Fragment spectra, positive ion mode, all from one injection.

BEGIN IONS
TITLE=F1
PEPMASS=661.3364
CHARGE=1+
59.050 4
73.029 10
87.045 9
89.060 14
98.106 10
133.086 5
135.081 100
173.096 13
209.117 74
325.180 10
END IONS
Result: Tentatively CC(C)(c1ccc(OCC(O)CO)cc1)c1ccc(OCC(O)COc2ccc(C(C)(C)c3ccc(OCC(O)CO)cc3)cc2)cc1 (C39H48O9, [M+H]+). (p = 0.64). RT = 230 s.
Peak assignments: 59.050: C3H7O+ | 73.029: C3H5O2+ | 87.045: C4H7O2+ | 135.081: C9H11O+ | 173.096: C12H13O+ | 209.117: C12H17O3+ | 325.180: C21H25O3+
Ranked candidates for C39H48O9 [M+H]+: CC(C)(c1ccc(OCC(O)CO)cc1)c1ccc(OCC(O)COc2ccc(C(C)(C)c3ccc(OCC(O)CO)cc3)cc2)cc1, p=0.64 | COC(O)COc1ccc(C(C)(C)c2ccc(OCC(O)COc3ccc(C(C)(C)c4ccc(OCC(O)OC)cc4)cc3)cc2)cc1, p=0.11 | something else, p=0.25

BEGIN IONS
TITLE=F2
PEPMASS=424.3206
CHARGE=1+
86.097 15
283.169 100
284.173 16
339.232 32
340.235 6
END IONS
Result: Ranked ion formulas (unconfirmed): C28H42NO2+ (score 0.81, explains 74%). If C28H42NO2+: peaks explained: 339.232 C23H31O2+, 283.169 C19H23O2+, 86.097 C5H12N+. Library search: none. RT = 230 s

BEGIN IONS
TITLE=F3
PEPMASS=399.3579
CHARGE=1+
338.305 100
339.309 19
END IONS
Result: Tentative composition C23H47N2O3+. (p = 0.64). RT = 233 s.
Peak assignments: 338.305: C21H40NO2+ (loss of C2H7NO)
Ranked candidates for C23H46N2O3 [M+H]+: CCCCCCC(O)CC=CCCCCCCCC(=O)NCCC[N+](C)(C)[O-], p=0.14 | something else, p=0.86

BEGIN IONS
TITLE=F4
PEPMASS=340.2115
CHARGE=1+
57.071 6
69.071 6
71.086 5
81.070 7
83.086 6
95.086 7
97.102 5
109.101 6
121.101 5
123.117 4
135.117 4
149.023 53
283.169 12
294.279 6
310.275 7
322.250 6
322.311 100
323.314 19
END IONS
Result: By mass alone: 109.101 C8H13+, 97.102 C7H13+, 95.086 C7H11+, 83.086 C6H11+, 81.070 C6H9+, 71.086 C5H11+, 69.071 C5H9+, 57.071 C4H9+. Formula: undetermined. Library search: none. RT = 232 s

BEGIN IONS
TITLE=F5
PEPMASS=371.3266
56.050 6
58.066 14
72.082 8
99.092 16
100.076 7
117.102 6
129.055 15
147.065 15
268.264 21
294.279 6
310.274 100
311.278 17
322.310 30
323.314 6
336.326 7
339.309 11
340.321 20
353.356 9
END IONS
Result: Ranked ion formulas (unconfirmed): C21H43N2O3+ (score 0.83, explains 73%). The first would be C21H42N2O3 as [M+H]+. If C21H43N2O3+: main product ions: 310.274 C19H36NO2+, 294.279 C19H36NO+, 268.264 C17H34NO+, 129.055 C6H9O3+, 117.102 C5H13N2O+, 100.076 C5H10NO+, 99.092 C5H11N2+, 72.082 C4H10N+, 58.066 C3H8N+, 56.050 C3H6N+. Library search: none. RT = 234 s

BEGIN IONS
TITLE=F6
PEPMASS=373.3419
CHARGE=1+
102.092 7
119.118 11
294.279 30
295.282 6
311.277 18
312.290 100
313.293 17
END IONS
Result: Ranked ion formulas (unconfirmed): C21H45N2O3+ (score 0.88, explains 69%). The first would be C21H44N2O3 as [M+H]+. If C21H45N2O3+: peaks explained: 312.290 C19H38NO2+, 294.279 C19H36NO+, 119.118 C5H15N2O+, 102.092 C5H12NO+. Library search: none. RT = 230 s

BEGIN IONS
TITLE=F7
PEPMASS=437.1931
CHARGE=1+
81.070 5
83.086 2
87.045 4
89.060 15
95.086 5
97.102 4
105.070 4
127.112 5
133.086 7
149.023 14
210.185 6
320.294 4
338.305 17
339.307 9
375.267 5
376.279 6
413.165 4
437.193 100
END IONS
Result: Tentative composition C24H30NaO6+. This ion alone may not settle the call. (p = 0.71). RT = 232 s.
Peak assignments: 81.070: C6H9+ | 83.086: C6H11+ | 87.045: C4H7O2+ | 95.086: C7H11+ | 97.102: C7H13+ | 105.070: C8H9+ | 127.112: C8H15O+ | 149.023: C8H5O3+ | 437.193: C24H30NaO6+ precursor

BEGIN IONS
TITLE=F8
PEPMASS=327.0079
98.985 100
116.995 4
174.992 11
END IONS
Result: Tentative composition C9H19Cl3O4P+. RT = 232 s

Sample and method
Organism or sample type: Mus musculus
MS platform: Q Exactive Plus
Study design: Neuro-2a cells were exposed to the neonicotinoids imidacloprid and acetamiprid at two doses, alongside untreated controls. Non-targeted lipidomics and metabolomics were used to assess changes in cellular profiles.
Sample: strain: Neuro-2a; treatment: acetamiprid; material: cells
Dataset: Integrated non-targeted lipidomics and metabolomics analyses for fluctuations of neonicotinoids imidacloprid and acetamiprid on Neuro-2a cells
